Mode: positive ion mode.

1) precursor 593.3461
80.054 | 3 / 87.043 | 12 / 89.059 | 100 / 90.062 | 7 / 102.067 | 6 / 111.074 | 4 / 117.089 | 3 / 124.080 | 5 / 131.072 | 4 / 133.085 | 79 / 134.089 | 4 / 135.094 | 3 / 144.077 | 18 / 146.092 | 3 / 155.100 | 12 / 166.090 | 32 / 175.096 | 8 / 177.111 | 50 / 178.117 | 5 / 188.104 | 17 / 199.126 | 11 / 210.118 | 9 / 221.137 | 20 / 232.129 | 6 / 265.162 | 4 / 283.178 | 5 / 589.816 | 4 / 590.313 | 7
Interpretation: Small ions: 89.059 C4H9O2+, 87.043 C4H7O2+. No confident formula. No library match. tR 2.9 min.

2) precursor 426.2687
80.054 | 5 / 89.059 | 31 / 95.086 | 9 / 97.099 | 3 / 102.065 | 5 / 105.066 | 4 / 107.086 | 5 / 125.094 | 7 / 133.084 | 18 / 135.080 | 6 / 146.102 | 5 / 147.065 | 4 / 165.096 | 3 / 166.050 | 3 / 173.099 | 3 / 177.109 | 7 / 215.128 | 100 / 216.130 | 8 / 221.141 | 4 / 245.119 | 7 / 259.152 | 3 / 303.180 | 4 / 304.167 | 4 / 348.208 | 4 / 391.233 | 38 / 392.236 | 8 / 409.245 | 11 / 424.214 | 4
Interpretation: Likely formula C19H36O9 ([M+NH4]+, ion C19H40NO9+). This scan alone may not settle the call. tR 3.0 min.
Chance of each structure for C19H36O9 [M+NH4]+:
O=C(O)CCCCCCCC(=O)OCCOCCOCCOCCOCCO (in silico) (11%)
not listed (89%)
Peak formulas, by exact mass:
391.233: C19H35O8+ (loss of H2O + NH3)
215.128: C11H19O4+
135.080: C9H11O+
107.086: C8H11+
89.059: C4H9O2+

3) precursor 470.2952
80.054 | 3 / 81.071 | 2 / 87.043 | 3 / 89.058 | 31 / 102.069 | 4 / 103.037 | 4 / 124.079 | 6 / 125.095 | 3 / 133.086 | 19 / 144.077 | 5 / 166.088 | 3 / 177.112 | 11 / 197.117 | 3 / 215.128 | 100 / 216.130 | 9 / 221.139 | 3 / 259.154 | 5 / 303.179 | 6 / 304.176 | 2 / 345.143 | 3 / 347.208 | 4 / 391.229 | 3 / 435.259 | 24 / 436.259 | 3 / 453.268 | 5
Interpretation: Likely formula C21H40O10 ([M+NH4]+, ion C21H44NO10+). tR 3.0 min.
Chance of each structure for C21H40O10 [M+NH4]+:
O=C(O)CCCCCCCC(=O)OCCOCCOCCOCCOCCOCCO (in silico) (17%)
not listed (83%)
Peak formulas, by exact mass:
453.268: C21H41O10+ (loss of NH3)
435.259: C21H39O9+ (loss of H2O + NH3)
215.128: C11H19O4+
133.086: C6H13O3+
89.058: C4H9O2+

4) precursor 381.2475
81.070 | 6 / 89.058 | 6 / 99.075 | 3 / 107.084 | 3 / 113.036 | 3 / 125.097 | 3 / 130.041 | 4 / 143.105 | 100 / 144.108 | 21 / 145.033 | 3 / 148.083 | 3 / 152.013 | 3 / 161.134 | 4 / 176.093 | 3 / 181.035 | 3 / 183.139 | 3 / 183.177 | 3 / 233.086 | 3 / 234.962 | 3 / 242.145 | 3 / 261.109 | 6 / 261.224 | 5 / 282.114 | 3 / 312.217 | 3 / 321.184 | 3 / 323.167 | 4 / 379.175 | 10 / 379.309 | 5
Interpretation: Best ion formula, uncertain: C18H37O8+. tR 3.2 min.
Chance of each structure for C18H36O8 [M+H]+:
CCC1(COCCOCCOCCOCCOCCOCCO)COC1 (9%)
CCCCCC(=O)OCCOCCOCCOCCOCCOCCO (8%)
CCC(C)(C)C(=O)OCCOCCOCCOCCOCCOCCO (4%)
not listed (79%)
Peak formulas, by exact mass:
143.105: C8H15O2+
81.070: C6H9+

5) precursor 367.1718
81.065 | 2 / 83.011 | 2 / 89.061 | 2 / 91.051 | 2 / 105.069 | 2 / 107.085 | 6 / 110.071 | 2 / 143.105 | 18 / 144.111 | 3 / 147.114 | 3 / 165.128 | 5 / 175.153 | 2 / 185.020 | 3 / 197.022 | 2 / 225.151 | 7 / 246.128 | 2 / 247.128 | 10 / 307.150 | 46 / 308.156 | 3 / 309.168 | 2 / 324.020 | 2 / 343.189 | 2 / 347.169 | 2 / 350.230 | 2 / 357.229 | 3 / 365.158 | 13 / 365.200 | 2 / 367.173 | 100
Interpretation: Best ion formula, uncertain: C17H28NaO7+. This scan alone may not settle the call. tR 3.4 min.
Peak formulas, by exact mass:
367.173: precursor
307.150: C15H24NaO5+ (loss of C2H4O2)
247.128: C13H20NaO3+
143.105: C8H15O2+
107.085: C8H11+
105.069: C8H9+

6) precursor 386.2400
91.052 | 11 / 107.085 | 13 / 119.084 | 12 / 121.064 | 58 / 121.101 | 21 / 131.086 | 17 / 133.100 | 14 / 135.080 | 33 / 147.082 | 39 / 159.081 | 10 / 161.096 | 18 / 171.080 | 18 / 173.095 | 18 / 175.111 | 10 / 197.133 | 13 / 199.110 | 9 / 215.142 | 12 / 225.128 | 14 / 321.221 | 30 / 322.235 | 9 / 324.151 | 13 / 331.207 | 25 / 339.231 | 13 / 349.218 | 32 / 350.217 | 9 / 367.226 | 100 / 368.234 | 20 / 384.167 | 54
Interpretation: Best ion formula, uncertain: C24H33O4+. What was isolated is the M+1 isotope of that ion. tR 3.5 min.

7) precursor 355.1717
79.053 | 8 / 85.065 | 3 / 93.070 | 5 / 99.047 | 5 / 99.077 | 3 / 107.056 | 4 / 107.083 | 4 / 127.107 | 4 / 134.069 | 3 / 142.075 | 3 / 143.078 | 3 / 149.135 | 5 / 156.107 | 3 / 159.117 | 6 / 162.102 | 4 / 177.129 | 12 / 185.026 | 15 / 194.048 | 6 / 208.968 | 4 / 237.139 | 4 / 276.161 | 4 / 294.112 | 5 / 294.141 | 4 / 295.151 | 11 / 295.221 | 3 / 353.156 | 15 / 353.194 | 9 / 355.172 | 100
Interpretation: Small ions: 159.117 C12H15+, 93.070 C7H9+, 85.065 C5H9O+. No confident formula. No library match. tR 3.6 min.

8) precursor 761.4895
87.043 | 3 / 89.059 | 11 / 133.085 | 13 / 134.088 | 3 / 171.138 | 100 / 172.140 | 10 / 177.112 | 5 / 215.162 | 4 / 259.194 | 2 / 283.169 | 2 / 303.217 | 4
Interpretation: [M+H]+ of C36H72O16; best candidate, uncertain: CCCCCCCC(=O)OCCOCCOCCOCCOCCOCCOCCOCCOCCOCCOCCOCCOCCOCCO. Class: Fatty Acyls. tR 3.9 min.
Chance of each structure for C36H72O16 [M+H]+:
CCCCCCCC(=O)OCCOCCOCCOCCOCCOCCOCCOCCOCCOCCOCCOCCOCCOCCO (69%)
CCCCC(CC)C(=O)OCCOCCOCCOCCOCCOCCOCCOCCOCCOCCOCCOCCOCCOCCO (6%)
not listed (25%)
Peak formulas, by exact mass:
177.112: C8H17O4+
171.138: C10H19O2+
133.085: C6H13O3+
89.059: C4H9O2+

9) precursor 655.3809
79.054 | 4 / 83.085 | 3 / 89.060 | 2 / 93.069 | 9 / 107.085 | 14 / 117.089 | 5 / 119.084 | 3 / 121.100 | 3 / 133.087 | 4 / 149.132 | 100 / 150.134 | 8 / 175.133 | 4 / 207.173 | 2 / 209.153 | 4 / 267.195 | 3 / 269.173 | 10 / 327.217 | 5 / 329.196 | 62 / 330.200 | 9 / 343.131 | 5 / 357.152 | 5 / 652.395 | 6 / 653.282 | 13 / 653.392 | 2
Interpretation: Small ions: 149.132 C11H17+, 107.085 C8H11+, 93.069 C7H9+. No confident formula. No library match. tR 4.0 min.

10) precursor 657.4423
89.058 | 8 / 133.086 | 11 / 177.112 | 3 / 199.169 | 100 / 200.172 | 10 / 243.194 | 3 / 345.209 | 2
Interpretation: Tentatively CCCCCCCCCC(=O)OCCOCCOCCOCCOCCOCCOCCOCCOCCOCCOCCO or a related isomer (C32H64O13, [M+H]+). tR 4.5 min.
Chance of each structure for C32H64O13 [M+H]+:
CCCCCCCCCC(=O)OCCOCCOCCOCCOCCOCCOCCOCCOCCOCCOCCO (43%)
not listed (57%)
Peak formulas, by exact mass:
199.169: C12H23O2+
133.086: C6H13O3+

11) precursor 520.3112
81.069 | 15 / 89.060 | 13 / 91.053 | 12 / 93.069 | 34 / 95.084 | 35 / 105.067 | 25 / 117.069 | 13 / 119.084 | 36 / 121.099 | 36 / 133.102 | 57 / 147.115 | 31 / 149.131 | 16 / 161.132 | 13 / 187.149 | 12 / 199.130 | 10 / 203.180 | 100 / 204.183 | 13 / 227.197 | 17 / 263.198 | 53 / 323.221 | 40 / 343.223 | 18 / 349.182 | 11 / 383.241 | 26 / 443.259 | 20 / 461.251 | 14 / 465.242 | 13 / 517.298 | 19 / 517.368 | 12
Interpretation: Small ions: 161.132 C12H17+, 117.069 C9H9+, 95.084 C7H11+, 89.060 C4H9O2+, 81.069 C6H9+. No confident formula. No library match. tR 4.7 min.

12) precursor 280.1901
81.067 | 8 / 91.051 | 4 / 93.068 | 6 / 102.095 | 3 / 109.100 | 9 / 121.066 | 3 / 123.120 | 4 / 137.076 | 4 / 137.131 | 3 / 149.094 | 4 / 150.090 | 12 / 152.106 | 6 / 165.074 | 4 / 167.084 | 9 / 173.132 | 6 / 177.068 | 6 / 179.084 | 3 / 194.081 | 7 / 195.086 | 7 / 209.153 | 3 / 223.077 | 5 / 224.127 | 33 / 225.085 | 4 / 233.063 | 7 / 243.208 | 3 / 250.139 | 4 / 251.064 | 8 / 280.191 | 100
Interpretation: Likely formula C16H25NO3 ([M+H]+, ion C16H26NO3+). tR 4.7 min.

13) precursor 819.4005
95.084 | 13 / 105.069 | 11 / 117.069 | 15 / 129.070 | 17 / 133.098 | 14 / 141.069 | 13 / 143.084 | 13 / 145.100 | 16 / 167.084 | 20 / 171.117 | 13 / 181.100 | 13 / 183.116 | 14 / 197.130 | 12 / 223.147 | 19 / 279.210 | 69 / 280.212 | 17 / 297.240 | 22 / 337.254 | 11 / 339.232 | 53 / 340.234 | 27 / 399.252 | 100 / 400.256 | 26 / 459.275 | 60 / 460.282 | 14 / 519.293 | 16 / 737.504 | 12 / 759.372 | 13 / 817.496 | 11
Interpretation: Losses from the precursor: C2H4O2 to 759.372. Small ions: 145.100 C11H13+, 141.069 C11H9+, 129.070 C10H9+, 117.069 C9H9+, 105.069 C8H9+, 95.084 C7H11+. No confident formula. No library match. tR 4.9 min.

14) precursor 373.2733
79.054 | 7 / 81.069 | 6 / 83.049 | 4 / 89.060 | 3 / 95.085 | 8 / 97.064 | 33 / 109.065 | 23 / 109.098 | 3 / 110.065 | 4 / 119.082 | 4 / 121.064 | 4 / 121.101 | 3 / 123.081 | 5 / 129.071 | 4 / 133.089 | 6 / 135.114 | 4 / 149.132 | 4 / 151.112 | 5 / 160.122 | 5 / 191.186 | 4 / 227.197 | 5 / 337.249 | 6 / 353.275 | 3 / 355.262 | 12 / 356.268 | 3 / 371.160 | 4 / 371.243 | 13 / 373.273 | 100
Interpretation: Best ion formula, uncertain: C24H37O3+. Class: Steroids and steroid derivatives. tR 4.9 min.
Chance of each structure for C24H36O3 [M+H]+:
CC(=O)OCC(C)C1CCC2C3CCC4=CC(=O)CCC4(C)C3CCC12C (7%)
CCC1CCC2C3C(C(C)C(=O)O)CC4=CC(=O)CCC4(C)C3CCC12C (3%)
not listed (90%)
Peak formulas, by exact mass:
373.273: precursor
355.262: C24H35O2+ (loss of H2O)
151.112: C10H15O+
149.132: C11H17+
121.101: C9H13+
121.064: C8H9O+
109.065: C7H9O+
97.064: C6H9O+
95.085: C7H11+
83.049: C5H7O+
81.069: C6H9+
79.054: C6H7+

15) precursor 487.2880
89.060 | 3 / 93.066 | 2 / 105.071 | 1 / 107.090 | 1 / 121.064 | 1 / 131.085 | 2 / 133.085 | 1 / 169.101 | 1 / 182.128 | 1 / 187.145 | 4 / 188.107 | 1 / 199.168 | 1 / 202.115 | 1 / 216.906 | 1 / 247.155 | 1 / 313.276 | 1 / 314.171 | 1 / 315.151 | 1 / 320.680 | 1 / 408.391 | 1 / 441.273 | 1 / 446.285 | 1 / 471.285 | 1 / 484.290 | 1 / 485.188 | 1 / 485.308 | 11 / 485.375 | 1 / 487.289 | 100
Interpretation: Small ions: 169.101 C13H13+, 131.085 C10H11+, 89.060 C4H9O2+. No confident formula. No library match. tR 5.0 min.

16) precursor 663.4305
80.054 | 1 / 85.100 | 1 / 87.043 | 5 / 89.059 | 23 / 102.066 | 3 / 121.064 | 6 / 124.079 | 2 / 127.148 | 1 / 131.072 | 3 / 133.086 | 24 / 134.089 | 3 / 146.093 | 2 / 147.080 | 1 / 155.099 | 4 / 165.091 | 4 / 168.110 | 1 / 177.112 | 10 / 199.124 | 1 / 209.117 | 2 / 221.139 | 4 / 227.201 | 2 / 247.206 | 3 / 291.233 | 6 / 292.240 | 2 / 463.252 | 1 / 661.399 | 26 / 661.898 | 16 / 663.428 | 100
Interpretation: Best ion formula, uncertain: C32H64NaO12+. tR 5.3 min.
Chance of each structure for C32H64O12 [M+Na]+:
CCCCCCCCCCCC(=O)OCCOCCOCCOCCOCCOCCOCCOCCOCCOCCO (44%)
not listed (56%)
Peak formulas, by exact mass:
663.428: precursor
463.252: C20H40NaO10+
247.206: C17H27O+
209.117: C12H17O3+
177.112: C8H17O4+
165.091: C10H13O2+
147.080: C10H11O+
133.086: C6H13O3+
127.148: C9H19+
121.064: C8H9O+
89.059: C4H9O2+
87.043: C4H7O2+
85.100: C6H13+

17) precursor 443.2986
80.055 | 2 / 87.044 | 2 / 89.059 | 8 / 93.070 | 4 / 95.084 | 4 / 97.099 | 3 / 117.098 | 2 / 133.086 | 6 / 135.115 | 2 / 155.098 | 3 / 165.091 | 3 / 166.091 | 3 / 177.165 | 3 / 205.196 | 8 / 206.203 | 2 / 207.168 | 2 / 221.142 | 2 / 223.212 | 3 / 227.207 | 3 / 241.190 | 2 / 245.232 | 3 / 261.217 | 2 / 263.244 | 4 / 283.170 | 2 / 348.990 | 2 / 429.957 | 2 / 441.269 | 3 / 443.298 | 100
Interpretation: Small ions: 133.086 C6H13O3+, 93.070 C7H9+, 89.059 C4H9O2+, 87.044 C4H7O2+. No confident formula. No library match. tR 5.5 min.

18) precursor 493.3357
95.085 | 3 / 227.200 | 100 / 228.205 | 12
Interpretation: Best ion formula, uncertain: C25H49O9+. tR 5.7 min.
Peak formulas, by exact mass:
227.200: C14H27O2+

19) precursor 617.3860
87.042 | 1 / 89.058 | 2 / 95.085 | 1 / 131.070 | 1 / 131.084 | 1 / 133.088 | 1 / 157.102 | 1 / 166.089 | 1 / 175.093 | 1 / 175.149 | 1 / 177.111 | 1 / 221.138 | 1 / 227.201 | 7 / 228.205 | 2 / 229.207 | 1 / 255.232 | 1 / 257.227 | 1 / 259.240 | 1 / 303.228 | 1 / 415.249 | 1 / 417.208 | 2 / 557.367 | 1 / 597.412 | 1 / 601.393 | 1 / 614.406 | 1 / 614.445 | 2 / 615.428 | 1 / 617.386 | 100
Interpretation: Small ions: 131.084 C10H11+, 131.070 C6H11O3+, 95.085 C7H11+. No confident formula. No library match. tR 5.8 min.

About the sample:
Sample origin: Homo sapiens
Instrument: maXis
Sample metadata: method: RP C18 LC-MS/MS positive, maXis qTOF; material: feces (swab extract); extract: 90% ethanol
Title: AMG 500 antibiotics 09222016
Accession: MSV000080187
